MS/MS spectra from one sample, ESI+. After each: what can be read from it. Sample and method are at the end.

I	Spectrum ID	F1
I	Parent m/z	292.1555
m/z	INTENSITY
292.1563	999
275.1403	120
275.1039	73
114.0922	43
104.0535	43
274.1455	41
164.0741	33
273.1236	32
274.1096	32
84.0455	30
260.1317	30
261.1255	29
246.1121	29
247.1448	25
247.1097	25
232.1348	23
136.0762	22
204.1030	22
Tentative composition C16H22NO4+. A better scan would help confirm this. RT = 192 s

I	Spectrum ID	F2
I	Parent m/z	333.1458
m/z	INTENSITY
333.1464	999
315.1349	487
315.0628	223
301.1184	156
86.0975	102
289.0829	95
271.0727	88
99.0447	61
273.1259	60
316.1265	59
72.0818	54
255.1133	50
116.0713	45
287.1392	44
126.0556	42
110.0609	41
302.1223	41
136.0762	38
Tentative composition C17H21N2O5+. (p = 0.88). RT = 192 s.
Peak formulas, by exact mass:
  72.0818 = C4H10N+
  86.0975 = C5H12N+
  99.0447 = C5H7O2+
  110.0609 = C6H8NO+
  116.0713 = C5H10NO2+
  126.0556 = C6H8NO2+
  136.0762 = C8H10NO+
  255.1133 = C15H15N2O2+ loss of C2H6O3
  271.0727 = C14H11N2O4+ loss of C3H10O
  273.1259 = C15H17N2O3+ loss of C2H4O2
  287.1392 = C16H19N2O3+ loss of CH2O2
  289.0829 = C14H13N2O5+ loss of C3H8
  301.1184 = C16H17N2O4+ loss of CH4O
  315.1349 = C17H19N2O4+ loss of H2O
  333.1464 = C17H21N2O5+ precursor

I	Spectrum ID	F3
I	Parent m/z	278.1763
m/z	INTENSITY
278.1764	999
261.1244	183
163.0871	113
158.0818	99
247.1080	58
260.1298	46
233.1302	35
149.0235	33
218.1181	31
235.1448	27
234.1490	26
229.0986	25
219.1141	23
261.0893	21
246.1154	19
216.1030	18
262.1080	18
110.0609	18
Tentative composition C16H24NO3+. RT = 193 s

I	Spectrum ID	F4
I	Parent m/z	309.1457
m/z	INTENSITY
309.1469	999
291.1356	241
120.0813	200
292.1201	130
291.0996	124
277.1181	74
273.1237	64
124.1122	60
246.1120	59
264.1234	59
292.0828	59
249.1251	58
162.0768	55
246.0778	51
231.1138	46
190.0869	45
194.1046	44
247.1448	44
C15H21N2O5+; most likely C15H20N2O5 as [M+H]+. No structure assigned. (p = 0.78). RT = 193 s.
Peak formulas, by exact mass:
  120.0813 = C8H10N+
  124.1122 = C8H14N+
  162.0768 = C6H12NO4+
  190.0869 = C11H12NO2+
  194.1046 = C10H14N2O2+•
  231.1138 = C13H15N2O2+ loss of C2H6O3
  246.0778 = C13H12NO4+ loss of C2H9NO
  246.1120 = C14H16NO3+ loss of CH5NO2
  247.1448 = C14H19N2O2+ loss of CH2O3
  249.1251 = C13H17N2O3+ loss of C2H4O2
  264.1234 = C14H18NO4+ loss of CH3NO
  273.1237 = C15H17N2O3+ loss of 2 H2O
  277.1181 = C14H17N2O4+ loss of CH4O
  291.1356 = C15H19N2O4+ loss of H2O
  292.1201 = C15H18NO5+ loss of NH3
  309.1469 = C15H21N2O5+ precursor

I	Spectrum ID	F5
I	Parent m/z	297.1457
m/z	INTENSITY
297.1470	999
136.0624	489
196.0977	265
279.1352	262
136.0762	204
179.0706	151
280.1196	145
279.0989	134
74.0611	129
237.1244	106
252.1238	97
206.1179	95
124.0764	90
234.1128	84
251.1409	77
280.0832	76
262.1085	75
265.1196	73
C14H21N2O5+; most likely C14H20N2O5 as [M+H]+. No structure assigned. (p = 0.84). RT = 193 s.
Peak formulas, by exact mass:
  74.0611 = C3H8NO+
  124.0764 = C7H10NO+
  136.0762 = C8H10NO+
  179.0706 = C10H11O3+
  196.0977 = C10H14NO3+
  206.1179 = C12H16NO2+ loss of C2H5NO3
  234.1128 = C13H16NO3+ loss of CH5NO2
  237.1244 = C12H17N2O3+ loss of C2H4O2
  251.1409 = C13H19N2O3+ loss of CH2O2
  252.1238 = C13H18NO4+ loss of CH3NO
  262.1085 = C14H16NO4+ loss of H2O + NH3
  265.1196 = C13H17N2O4+ loss of CH4O
  279.1352 = C14H19N2O4+ loss of H2O
  280.1196 = C14H18NO5+ loss of NH3
  297.1470 = C14H21N2O5+ precursor

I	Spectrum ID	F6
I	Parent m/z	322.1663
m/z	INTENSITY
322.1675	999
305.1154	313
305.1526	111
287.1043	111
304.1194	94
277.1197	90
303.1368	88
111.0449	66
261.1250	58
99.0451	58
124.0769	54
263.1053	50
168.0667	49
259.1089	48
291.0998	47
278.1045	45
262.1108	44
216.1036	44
Reads as metal adduct ion. (p = 0.53). RT = 193 s

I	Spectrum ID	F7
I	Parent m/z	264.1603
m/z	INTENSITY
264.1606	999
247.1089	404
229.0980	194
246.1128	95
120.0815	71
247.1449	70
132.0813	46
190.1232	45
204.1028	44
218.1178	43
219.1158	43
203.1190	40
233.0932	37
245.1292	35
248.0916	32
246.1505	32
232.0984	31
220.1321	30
Ion formula C15H22NO3+; adduct and structure open. A better scan would help confirm this. RT = 193 s

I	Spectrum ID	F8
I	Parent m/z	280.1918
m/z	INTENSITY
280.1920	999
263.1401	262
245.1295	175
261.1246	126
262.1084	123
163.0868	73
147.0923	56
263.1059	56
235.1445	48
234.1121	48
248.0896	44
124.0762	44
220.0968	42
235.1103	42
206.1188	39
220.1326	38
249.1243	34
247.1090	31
Formula: undetermined. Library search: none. RT = 194 s

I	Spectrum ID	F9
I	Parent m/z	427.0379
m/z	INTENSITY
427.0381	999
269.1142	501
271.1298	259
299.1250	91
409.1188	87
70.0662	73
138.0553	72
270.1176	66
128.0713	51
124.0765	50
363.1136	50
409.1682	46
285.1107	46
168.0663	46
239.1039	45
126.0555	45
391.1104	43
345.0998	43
Fragments with one fitting formula: 70.0662 C4H8N+. Formula: undetermined. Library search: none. RT = 194 s

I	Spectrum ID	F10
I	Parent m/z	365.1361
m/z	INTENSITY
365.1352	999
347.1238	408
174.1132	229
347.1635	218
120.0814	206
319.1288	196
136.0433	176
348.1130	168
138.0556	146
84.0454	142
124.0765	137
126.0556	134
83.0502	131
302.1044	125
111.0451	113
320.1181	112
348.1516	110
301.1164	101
Tentative composition C17H21N2O7+. (p = 0.88). RT = 194 s.
Peak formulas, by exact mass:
  83.0502 = C5H7O+
  84.0454 = C4H6NO+
  111.0451 = C6H7O2+
  120.0814 = C8H10N+
  124.0765 = C7H10NO+
  126.0556 = C6H8NO2+
  138.0556 = C7H8NO2+
  174.1132 = C8H16NO3+
  301.1164 = C13H19NO7+•
  302.1044 = C16H16NO5+ loss of CH5NO2
  319.1288 = C16H19N2O5+ loss of CH2O2
  347.1238 = C17H19N2O6+ loss of H2O
  365.1352 = C17H21N2O7+ precursor

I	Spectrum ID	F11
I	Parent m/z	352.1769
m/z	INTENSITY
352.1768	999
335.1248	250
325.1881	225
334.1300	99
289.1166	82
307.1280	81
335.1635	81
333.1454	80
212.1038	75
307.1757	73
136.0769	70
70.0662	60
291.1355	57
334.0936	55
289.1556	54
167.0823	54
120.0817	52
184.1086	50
Tentative composition C18H26NO6+. The call may need more than this one scan. RT = 195 s

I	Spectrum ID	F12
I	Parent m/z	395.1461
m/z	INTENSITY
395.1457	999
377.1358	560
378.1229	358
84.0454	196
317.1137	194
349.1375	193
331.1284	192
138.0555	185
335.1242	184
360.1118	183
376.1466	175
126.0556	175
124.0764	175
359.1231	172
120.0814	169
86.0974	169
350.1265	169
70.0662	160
Tentative composition C18H23N2O8+. A better scan would help confirm this. (p = 0.77). RT = 196 s.
Peak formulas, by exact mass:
  70.0662 = C4H8N+
  84.0454 = C4H6NO+
  86.0974 = C5H12N+
  120.0814 = C8H10N+
  124.0764 = C7H10NO+
  126.0556 = C6H8NO2+
  138.0555 = C7H8NO2+
  317.1137 = C16H17N2O5+ loss of C2H6O3
  335.1242 = C16H19N2O6+ loss of C2H4O2
  350.1265 = C17H20NO7+ loss of CH3NO
  359.1231 = C18H19N2O6+ loss of 2 H2O
  360.1118 = C18H18NO7+ loss of H2O + NH3
  377.1358 = C18H21N2O7+ loss of H2O
  395.1457 = C18H23N2O8+ precursor

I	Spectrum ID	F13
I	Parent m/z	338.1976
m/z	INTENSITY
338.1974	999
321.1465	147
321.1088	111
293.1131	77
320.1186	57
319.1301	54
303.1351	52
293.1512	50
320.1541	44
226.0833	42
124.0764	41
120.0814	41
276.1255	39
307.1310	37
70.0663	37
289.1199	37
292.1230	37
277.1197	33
Tentative composition C18H28NO5+. This ion alone may not settle the call. RT = 196 s

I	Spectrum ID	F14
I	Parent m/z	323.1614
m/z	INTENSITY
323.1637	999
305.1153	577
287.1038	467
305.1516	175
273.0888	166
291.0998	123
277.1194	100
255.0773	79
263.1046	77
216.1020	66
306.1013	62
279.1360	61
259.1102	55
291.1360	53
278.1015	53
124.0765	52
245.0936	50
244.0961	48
Tentative composition C16H23N2O5+. The call may need more than this one scan. RT = 197 s

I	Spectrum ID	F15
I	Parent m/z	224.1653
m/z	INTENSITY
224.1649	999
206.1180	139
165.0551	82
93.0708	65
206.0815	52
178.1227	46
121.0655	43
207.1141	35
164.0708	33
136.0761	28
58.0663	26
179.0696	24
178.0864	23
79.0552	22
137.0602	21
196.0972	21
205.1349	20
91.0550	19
Tentative composition C13H22NO2+. A better scan would help confirm this. RT = 198 s

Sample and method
Listed for the study as a whole: Synechococcus, environmental samples
Instrument: Q Exactive
Sample: method: Pos mode, MS2
Project: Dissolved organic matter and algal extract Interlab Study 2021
Keywords: Marine water, Phytoplankton
